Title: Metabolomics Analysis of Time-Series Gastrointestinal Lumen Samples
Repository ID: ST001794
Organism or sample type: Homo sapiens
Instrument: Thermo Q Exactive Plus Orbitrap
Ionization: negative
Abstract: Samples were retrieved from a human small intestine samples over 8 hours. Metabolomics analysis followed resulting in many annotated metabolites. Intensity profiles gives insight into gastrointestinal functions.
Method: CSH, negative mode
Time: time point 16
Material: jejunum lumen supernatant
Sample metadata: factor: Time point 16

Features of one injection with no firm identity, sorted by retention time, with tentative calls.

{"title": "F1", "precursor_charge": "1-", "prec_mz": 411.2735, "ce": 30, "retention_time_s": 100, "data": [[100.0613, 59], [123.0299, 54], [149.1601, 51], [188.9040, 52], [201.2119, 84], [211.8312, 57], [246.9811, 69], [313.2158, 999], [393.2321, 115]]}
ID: Ion formula C23H39O6-; adduct and structure open. This scan alone may not settle the call.

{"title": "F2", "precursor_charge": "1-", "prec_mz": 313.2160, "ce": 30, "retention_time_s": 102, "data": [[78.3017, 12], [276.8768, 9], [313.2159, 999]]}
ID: Best ion formula, uncertain: C21H29O2-. This scan alone may not settle the call.

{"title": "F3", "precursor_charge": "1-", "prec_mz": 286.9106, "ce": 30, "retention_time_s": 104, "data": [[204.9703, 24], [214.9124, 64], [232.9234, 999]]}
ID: Likely metal adduct ion.

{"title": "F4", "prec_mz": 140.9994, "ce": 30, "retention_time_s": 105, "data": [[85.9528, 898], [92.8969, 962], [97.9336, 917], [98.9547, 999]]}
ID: Likely inorganic or metal-containing ion. The spectrum may be mixed.

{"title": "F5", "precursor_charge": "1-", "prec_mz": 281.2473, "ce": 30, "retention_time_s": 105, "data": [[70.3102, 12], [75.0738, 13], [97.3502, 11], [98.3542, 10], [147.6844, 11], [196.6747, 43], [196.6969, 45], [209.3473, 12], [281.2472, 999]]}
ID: Best ion formula, uncertain: C18H33O2-. This scan alone may not settle the call.

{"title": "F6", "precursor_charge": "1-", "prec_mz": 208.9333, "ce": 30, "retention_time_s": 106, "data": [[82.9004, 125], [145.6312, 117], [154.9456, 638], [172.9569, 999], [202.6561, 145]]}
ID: Neutral losses: HCl to 172.9569. Ion formula C7H4Cl3O-; adduct and structure open. This scan alone may not settle the call.

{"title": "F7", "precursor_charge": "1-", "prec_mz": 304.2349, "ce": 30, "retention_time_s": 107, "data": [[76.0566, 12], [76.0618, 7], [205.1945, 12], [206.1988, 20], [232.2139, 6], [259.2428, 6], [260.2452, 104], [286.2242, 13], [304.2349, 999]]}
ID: Neutral losses: H2O to 286.2242, CO2 to 260.2452. Ion formula C20H31O2-; adduct and structure open. The selected precursor is its M+1 isotope peak.

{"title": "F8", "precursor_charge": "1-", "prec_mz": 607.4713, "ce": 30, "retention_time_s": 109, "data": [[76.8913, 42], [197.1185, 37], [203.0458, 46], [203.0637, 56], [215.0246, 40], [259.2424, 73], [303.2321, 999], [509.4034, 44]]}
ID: Fragments: 303.2321 C20H31O2-, 259.2424 C19H31-. Best ion formula, uncertain: C40H63O4-.
